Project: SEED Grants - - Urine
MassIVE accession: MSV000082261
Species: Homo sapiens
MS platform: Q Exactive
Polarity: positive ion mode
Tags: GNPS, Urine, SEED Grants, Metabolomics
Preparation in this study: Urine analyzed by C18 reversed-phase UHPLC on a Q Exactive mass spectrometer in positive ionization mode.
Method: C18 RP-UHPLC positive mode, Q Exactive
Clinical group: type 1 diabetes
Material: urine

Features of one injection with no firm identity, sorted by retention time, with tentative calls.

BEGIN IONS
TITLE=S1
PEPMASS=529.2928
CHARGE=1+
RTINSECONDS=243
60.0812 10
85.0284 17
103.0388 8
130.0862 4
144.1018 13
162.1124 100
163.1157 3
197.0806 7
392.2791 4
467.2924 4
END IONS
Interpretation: Ranked ion formulas (unconfirmed): C26H45N2O7S+ 0.54. Assuming C26H45N2O7S+: fragment formulas: 197.0806 C10H13O4+, 162.1124 C7H16NO3+, 144.1018 C7H14NO2+, 103.0388 C4H7O3+, 85.0284 C4H5O2+, 60.0812 C3H10N+. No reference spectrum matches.

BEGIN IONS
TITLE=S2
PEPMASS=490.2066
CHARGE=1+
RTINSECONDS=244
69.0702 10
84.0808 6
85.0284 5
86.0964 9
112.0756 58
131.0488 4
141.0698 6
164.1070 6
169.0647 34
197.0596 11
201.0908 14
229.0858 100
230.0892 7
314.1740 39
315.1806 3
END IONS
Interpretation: Likely formula C25H31NO9 ([M+H]+, ion C25H32NO9+). Likely class: Organooxygen compounds.
Chance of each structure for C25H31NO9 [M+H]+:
0.15 COc1cc(C=CC=CC=CC(=O)N2CCCCC2)ccc1OC1OC(C(=O)O)C(O)C(O)C1O (in silico)
0.85 something else
Assigned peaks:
m/z 314.1740 C19H24NO3+
m/z 229.0858 C14H13O3+
m/z 201.0908 C13H13O2+
m/z 197.0596 C13H9O2+
m/z 169.0647 C12H9O+
m/z 164.1070 C10H14NO+
m/z 141.0698 C11H9+
m/z 112.0756 C6H10NO+
m/z 86.0964 C5H12N+
m/z 85.0284 C4H5O2+
m/z 84.0808 C5H10N+
m/z 69.0702 C5H9+

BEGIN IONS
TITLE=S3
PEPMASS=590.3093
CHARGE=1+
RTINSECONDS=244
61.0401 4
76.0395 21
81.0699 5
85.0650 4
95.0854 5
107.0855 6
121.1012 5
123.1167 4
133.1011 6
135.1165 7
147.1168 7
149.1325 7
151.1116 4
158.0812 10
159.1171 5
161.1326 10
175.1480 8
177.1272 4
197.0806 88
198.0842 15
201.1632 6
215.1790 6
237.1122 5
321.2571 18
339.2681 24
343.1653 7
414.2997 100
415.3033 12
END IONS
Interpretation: Fragments with one fitting formula: 161.1326 C12H17+, 158.0812 C7H12NO3+, 149.1325 C11H17+, 147.1168 C11H15+, 135.1165 C10H15+, 133.1011 C10H13+, 107.0855 C8H11+, 81.0699 C6H9+, 76.0395 C2H6NO2+. Ranked ion formulas (unconfirmed): C27H48N3O9S+ 0.33. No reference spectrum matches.

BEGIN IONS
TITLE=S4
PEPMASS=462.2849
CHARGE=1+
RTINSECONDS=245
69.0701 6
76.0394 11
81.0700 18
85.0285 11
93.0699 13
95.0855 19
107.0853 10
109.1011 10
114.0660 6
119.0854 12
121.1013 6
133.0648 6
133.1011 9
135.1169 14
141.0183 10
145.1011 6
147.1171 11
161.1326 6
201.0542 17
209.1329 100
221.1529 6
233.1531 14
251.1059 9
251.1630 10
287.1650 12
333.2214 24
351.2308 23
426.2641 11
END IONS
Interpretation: Likely formula C26H39NO6 ([M+H]+, ion C26H40NO6+). Likely class: Steroids and steroid derivatives.
Chance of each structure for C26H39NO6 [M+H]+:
0.10 CC(CCC(=O)NCC(=O)O)C1CCC2C3C(O)CC4=CC(=O)CCC4(C)C3CC(O)C12C (in silico)
0.90 something else
Assigned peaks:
m/z 426.2641 C26H36NO4+ (2 H2O lost)
m/z 351.2308 C24H31O2+
m/z 333.2214 C24H29O+
m/z 287.1650 C18H23O3+
m/z 251.1630 C15H23O3+
m/z 251.1059 C17H15O2+
m/z 233.1531 C15H21O2+
m/z 221.1529 C14H21O2+
m/z 209.1329 C16H17+
m/z 201.0542 C12H9O3+
m/z 161.1326 C12H17+
m/z 147.1171 C11H15+
m/z 145.1011 C11H13+
m/z 141.0183 C6H5O4+
m/z 135.1169 C10H15+
m/z 133.1011 C10H13+
m/z 133.0648 C9H9O+
m/z 121.1013 C9H13+
m/z 119.0854 C9H11+
m/z 109.1011 C8H13+
m/z 107.0853 C8H11+
m/z 95.0855 C7H11+
m/z 93.0699 C7H9+
m/z 85.0285 C4H5O2+
m/z 81.0700 C6H9+
m/z 76.0394 C2H6NO2+
m/z 69.0701 C5H9+

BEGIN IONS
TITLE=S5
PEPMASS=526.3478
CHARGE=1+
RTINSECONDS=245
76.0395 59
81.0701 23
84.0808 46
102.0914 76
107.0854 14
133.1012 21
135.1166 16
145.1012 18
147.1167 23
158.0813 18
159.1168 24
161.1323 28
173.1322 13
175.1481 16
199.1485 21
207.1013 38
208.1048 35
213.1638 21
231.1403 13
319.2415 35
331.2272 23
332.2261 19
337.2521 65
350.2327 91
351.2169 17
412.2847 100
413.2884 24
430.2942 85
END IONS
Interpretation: Fragments with one fitting formula: 173.1322 C13H17+, 161.1323 C12H17+, 159.1168 C12H15+, 158.0813 C7H12NO3+, 147.1167 C11H15+, 145.1012 C11H13+, 135.1166 C10H15+, 133.1012 C10H13+, 107.0854 C8H11+, 102.0914 C5H12NO+, 84.0808 C5H10N+, 81.0701 C6H9+, 76.0395 C2H6NO2+. Ranked ion formulas (unconfirmed): C27H48N3O7+ 0.43. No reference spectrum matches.

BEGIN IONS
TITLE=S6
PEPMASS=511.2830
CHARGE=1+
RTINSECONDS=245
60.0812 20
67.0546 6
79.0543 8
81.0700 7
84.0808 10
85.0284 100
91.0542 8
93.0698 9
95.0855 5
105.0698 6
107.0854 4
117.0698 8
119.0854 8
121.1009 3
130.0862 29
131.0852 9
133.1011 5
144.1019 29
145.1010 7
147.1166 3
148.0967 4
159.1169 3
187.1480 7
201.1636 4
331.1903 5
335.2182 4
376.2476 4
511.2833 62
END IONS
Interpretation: Ranked ion formulas (unconfirmed): C26H43N2O6S+ 0.70. Assuming C26H43N2O6S+: peaks explained: 331.1903 C20H27O4+, 201.1636 C15H21+, 187.1480 C14H19+, 148.0967 C6H14NO3+, 145.1010 C11H13+, 144.1019 C7H14NO2+, 133.1011 C10H13+, 131.0852 C10H11+, 130.0862 C6H12NO2+, 119.0854 C9H11+, 117.0698 C9H9+, 107.0854 C8H11+, 105.0698 C8H9+, 95.0855 C7H11+, 93.0698 C7H9+, 91.0542 C7H7+, 85.0284 C4H5O2+, 84.0808 C5H10N+, 81.0700 C6H9+, 79.0543 C6H7+, 67.0546 C5H7+, 60.0812 C3H10N+. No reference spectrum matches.

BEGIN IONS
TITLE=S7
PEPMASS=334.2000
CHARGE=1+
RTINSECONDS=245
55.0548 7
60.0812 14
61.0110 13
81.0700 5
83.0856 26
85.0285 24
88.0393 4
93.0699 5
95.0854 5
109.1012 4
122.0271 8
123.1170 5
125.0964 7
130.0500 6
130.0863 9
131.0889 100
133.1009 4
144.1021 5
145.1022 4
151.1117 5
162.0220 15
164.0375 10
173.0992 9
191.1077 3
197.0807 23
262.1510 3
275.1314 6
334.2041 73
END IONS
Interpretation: Fragments with one fitting formula: 151.1117 C10H15O+, 144.1021 C7H14NO2+, 130.0863 C6H12NO2+, 130.0500 C5H8NO3+, 125.0964 C8H13O+, 123.1170 C9H15+, 95.0854 C7H11+, 93.0699 C7H9+, 85.0285 C4H5O2+, 83.0856 C6H11+, 81.0700 C6H9+, 60.0812 C3H10N+, 55.0548 C4H7+. No formula scored well. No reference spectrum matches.

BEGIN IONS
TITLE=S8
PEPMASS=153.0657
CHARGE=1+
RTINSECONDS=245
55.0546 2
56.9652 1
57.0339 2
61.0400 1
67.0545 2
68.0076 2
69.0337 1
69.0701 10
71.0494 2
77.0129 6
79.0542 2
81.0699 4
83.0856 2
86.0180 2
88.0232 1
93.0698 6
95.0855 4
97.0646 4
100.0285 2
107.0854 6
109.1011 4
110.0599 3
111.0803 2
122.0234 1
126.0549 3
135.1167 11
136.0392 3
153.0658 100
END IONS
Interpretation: Ion formula C7H9N2O2+; adduct and structure open.
Assigned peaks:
m/z 153.0658 precursor
m/z 136.0392 C7H6NO2+ (NH3 lost)
m/z 126.0549 C6H8NO2+ (HCN lost)
m/z 122.0234 C6H4NO2+ (CH5N lost)
m/z 110.0599 C6H8NO+ (HNCO lost)
m/z 97.0646 C6H9O+ (CN2O lost)
m/z 81.0699 C6H9+ (CN2O2 lost)
m/z 79.0542 C6H7+ (CH2N2O2 lost)
m/z 77.0129 C4HN2+ (C3H8O2 lost)
m/z 71.0494 C4H7O+ (C3H2N2O lost)
m/z 69.0701 C5H9+ (C2N2O2 lost)
m/z 69.0337 C4H5O+ (C3H4N2O lost)
m/z 67.0545 C5H7+ (C2H2N2O2 lost)
m/z 57.0339 C3H5O+ (C4H4N2O lost)
m/z 55.0546 C4H7+ (C3H2N2O2 lost)

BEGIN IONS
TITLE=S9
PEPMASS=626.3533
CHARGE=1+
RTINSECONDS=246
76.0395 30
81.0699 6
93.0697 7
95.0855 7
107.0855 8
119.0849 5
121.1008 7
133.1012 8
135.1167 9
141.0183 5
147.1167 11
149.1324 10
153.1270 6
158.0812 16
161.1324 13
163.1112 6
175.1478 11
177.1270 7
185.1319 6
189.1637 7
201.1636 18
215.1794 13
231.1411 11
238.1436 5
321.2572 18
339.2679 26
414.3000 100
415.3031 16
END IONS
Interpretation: [M+H]+ of C32H51NO11; a weak lead is Glycochenodeoxycholic acid 3-glucuronide, CC(CCC(=O)NCC(=O)O)C1CCC2C3C(O)CC4CC(OC5OC(C(=O)O)C(O)C(O)C5O)CCC4(C)C3CCC12C or something close to it. Likely class: Steroids and steroid derivatives.
Chance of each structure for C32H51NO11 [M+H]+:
0.17 Glycochenodeoxycholic acid 3-glucuronide, CC(CCC(=O)NCC(=O)O)C1CCC2C3C(O)CC4CC(OC5OC(C(=O)O)C(O)C(O)C5O)CCC4(C)C3CCC12C
0.04 CC(CCC(=O)NCC(=O)O)C1CCC2C3CCC4CC(OC5OC(C(=O)O)C(O)C(O)C5O)CCC4(C)C3CC(O)C12C (in silico)
0.79 something else
Assigned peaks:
m/z 414.3000 C26H40NO3+
m/z 339.2679 C24H35O+
m/z 321.2572 C24H33+
m/z 238.1436 C13H20NO3+
m/z 215.1794 C16H23+
m/z 201.1636 C15H21+
m/z 189.1637 C14H21+
m/z 185.1319 C14H17+
m/z 177.1270 C12H17O+
m/z 175.1478 C13H19+
m/z 163.1112 C11H15O+
m/z 161.1324 C12H17+
m/z 158.0812 C7H12NO3+
m/z 153.1270 C10H17O+
m/z 149.1324 C11H17+
m/z 147.1167 C11H15+
m/z 141.0183 C6H5O4+
m/z 135.1167 C10H15+
m/z 133.1012 C10H13+
m/z 121.1008 C9H13+
m/z 119.0849 C9H11+
m/z 107.0855 C8H11+
m/z 95.0855 C7H11+
m/z 93.0697 C7H9+
m/z 81.0699 C6H9+
m/z 76.0395 C2H6NO2+

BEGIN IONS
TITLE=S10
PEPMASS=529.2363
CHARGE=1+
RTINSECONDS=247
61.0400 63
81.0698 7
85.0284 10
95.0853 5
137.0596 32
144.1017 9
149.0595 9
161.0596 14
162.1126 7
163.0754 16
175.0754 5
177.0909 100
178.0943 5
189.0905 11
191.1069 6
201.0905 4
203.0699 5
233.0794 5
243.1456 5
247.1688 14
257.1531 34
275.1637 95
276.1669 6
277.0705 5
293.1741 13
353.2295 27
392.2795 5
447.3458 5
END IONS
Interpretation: Fragments with one fitting formula: 162.1126 C7H16NO3+, 144.1017 C7H14NO2+, 85.0284 C4H5O2+, 81.0698 C6H9+. Ranked ion formulas (unconfirmed): C28H37N2O6S+ 0.34. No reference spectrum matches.

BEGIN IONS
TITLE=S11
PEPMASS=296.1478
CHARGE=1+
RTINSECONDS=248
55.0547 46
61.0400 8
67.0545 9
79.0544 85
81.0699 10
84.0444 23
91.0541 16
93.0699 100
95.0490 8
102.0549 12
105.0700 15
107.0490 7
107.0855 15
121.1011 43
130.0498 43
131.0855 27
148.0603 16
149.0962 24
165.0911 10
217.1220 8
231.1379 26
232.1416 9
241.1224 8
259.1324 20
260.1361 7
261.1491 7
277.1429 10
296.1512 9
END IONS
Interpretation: Likely formula C15H21NO5 ([M+H]+, ion C15H22NO5+). Likely class: Carboxylic acids and derivatives.
Assigned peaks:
m/z 296.1512 precursor
m/z 217.1220 C14H17O2+ (CH5NO3 lost)
m/z 165.0911 C10H13O2+
m/z 149.0962 C10H13O+
m/z 148.0603 C5H10NO4+
m/z 131.0855 C10H11+
m/z 130.0498 C5H8NO3+
m/z 121.1011 C9H13+
m/z 107.0855 C8H11+
m/z 107.0490 C7H7O+
m/z 105.0700 C8H9+
m/z 102.0549 C4H8NO2+
m/z 95.0490 C6H7O+
m/z 93.0699 C7H9+
m/z 91.0541 C7H7+
m/z 84.0444 C4H6NO+
m/z 81.0699 C6H9+
m/z 79.0544 C6H7+
m/z 67.0545 C5H7+
m/z 55.0547 C4H7+

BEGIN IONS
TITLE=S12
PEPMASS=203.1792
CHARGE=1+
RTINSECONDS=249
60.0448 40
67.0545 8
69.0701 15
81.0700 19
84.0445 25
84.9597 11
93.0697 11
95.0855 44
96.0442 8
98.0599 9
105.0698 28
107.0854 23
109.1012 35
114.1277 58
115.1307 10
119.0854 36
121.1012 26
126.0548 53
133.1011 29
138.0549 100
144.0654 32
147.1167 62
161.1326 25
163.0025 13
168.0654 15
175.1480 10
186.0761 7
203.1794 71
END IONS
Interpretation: Ion formula C15H23+; adduct and structure open.

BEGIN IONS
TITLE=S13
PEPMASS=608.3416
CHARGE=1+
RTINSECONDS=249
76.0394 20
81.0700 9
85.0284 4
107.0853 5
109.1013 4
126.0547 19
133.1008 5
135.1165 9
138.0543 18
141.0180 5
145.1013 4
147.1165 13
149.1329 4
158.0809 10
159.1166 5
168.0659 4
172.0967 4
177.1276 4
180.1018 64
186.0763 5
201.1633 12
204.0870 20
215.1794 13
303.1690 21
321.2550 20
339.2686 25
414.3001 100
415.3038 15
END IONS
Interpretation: Best ion formula, uncertain: C32H50NO10+. Likely class: Steroids and steroid derivatives.
Assigned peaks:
m/z 414.3001 C26H40NO3+
m/z 339.2686 C24H35O+
m/z 215.1794 C16H23+
m/z 204.0870 C8H14NO5+
m/z 201.1633 C15H21+
m/z 186.0763 C8H12NO4+
m/z 180.1018 C10H14NO2+
m/z 168.0659 C8H10NO3+
m/z 159.1166 C12H15+
m/z 158.0809 C7H12NO3+
m/z 149.1329 C11H17+
m/z 147.1165 C11H15+
m/z 141.0180 C6H5O4+
m/z 138.0543 C7H8NO2+
m/z 135.1165 C10H15+
m/z 133.1008 C10H13+
m/z 126.0547 C6H8NO2+
m/z 107.0853 C8H11+
m/z 81.0700 C6H9+
m/z 76.0394 C2H6NO2+

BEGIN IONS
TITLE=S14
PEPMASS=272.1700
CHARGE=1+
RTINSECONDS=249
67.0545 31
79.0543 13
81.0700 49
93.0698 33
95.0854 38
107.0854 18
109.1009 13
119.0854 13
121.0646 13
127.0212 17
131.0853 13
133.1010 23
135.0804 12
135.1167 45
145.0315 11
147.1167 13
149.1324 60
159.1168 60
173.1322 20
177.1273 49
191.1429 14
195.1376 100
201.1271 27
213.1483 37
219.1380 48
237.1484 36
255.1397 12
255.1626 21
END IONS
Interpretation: Fragments with one fitting formula: 67.0545 C5H7+. No formula scored well. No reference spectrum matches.

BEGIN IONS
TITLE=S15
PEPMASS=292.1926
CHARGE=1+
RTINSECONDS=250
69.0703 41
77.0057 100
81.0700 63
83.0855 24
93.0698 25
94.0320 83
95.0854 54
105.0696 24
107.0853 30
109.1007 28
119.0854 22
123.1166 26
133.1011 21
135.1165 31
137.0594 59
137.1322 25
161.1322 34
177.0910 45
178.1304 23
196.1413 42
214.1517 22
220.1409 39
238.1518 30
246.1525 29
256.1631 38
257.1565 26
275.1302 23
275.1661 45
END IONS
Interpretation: Losses from the precursor: NH3 to 275.1661, H2O + NH3 to 257.1565. Fragments with one fitting formula: 133.1011 C10H13+, 83.0855 C6H11+, 81.0700 C6H9+, 69.0703 C5H9+. Ranked ion formulas (unconfirmed): C14H30NO3S+ 0.14. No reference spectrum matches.
